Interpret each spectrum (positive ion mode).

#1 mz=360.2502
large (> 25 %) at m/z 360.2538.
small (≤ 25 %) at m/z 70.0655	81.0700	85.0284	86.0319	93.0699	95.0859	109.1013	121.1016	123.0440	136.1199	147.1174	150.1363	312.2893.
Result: Ion formula probably C22H34NO3+. Eluted at 5.7 min.
Assigned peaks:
m/z 360.2538 C22H34NO3+ (precursor)
m/z 147.1174 C11H15+
m/z 123.0440 C7H7O2+
m/z 121.1016 C9H13+
m/z 109.1013 C8H13+
m/z 95.0859 C7H11+
m/z 93.0699 C7H9+
m/z 85.0284 C4H5O2+
m/z 81.0700 C6H9+
m/z 70.0655 C4H8N+

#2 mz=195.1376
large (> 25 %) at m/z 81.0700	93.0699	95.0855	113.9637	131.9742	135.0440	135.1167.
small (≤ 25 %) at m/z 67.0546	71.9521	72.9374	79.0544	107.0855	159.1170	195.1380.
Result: Ion C12H19O2+, likely [M+H]+ of C12H18O2; structure open. Class: Lactones. Eluted at 5.7 min.
Assigned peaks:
m/z 195.1380 C12H19O2+ (precursor)
m/z 159.1170 C12H15+
m/z 135.1167 C10H15+
m/z 107.0855 C8H11+
m/z 95.0855 C7H11+
m/z 93.0699 C7H9+
m/z 81.0700 C6H9+
m/z 79.0544 C6H7+
m/z 67.0546 C5H7+

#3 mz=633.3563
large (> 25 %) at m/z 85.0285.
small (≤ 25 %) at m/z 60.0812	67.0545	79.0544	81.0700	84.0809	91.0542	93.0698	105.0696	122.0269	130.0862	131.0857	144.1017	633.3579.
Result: Small ions: 144.1017 C7H14NO2+, 131.0857 C10H11+, 130.0862 C6H12NO2+, 105.0696 C8H9+, 93.0698 C7H9+, 91.0542 C7H7+, 85.0285 C4H5O2+, 84.0809 C5H10N+, 81.0700 C6H9+, 79.0544 C6H7+, 67.0545 C5H7+, 60.0812 C3H10N+. Formula candidates: C34H53N2O7S+ (score 0.26, explains 100%). Eluted at 5.7 min.

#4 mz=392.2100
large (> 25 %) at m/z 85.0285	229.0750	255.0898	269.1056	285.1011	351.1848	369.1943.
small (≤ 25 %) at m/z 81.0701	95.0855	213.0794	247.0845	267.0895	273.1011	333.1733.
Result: Probably not a sample metabolite as such: iron adduct ion, FeC18H37N2O2Na+. Eluted at 5.6 min.

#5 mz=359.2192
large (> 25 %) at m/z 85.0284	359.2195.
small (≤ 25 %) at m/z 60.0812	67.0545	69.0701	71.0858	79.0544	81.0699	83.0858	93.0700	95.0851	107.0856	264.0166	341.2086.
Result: Ion formula probably C20H32NaO4+. Eluted at 5.6 min.
Assigned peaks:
m/z 359.2195 C20H32NaO4+ (precursor)
m/z 341.2086 C20H30NaO3+
m/z 107.0856 C8H11+
m/z 95.0851 C7H11+
m/z 93.0700 C7H9+
m/z 85.0284 C4H5O2+
m/z 81.0699 C6H9+
m/z 69.0701 C5H9+
m/z 67.0545 C5H7+

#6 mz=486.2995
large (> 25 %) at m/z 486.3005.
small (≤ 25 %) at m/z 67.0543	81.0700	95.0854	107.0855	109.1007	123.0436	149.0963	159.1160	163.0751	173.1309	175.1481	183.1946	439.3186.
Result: Ion C27H45NNaO3S+, likely [M+Na]+ of C27H45NO3S; structure open. This ion alone may not settle the call. Eluted at 5.7 min.
Assigned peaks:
m/z 486.3005 C27H45NNaO3S+ (precursor)
m/z 439.3186 C27H44NaO3+
m/z 175.1481 C13H19+
m/z 163.0751 C10H11O2+
m/z 159.1160 C12H15+
m/z 149.0963 C10H13O+
m/z 123.0436 C7H7O2+
m/z 109.1007 C8H13+
m/z 107.0855 C8H11+
m/z 95.0854 C7H11+
m/z 81.0700 C6H9+
m/z 67.0543 C5H7+

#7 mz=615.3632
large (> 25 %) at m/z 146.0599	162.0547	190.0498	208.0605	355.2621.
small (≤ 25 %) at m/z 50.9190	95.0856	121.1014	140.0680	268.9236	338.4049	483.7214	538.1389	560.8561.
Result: Ion formula probably C34H51N2O8+. Eluted at 5.6 min.
Assigned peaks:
m/z 355.2621 C24H35O2+
m/z 208.0605 C10H10NO4+
m/z 190.0498 C10H8NO3+
m/z 162.0547 C9H8NO2+
m/z 146.0599 C9H8NO+
m/z 121.1014 C9H13+
m/z 95.0856 C7H11+

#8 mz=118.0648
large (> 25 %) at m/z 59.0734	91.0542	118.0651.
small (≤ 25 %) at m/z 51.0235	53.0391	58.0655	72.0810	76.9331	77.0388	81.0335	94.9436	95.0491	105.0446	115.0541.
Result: Composition C8H8N+; not identified further. Eluted at 5.6 min.

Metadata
Sample origin: Homo sapiens
Instrument: Q Exactive
Preparation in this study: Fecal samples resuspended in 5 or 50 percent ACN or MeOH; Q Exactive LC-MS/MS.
Sample: extract: 50% methanol; material: feces
Project: Fecal characterization test dataset
Tags: feces
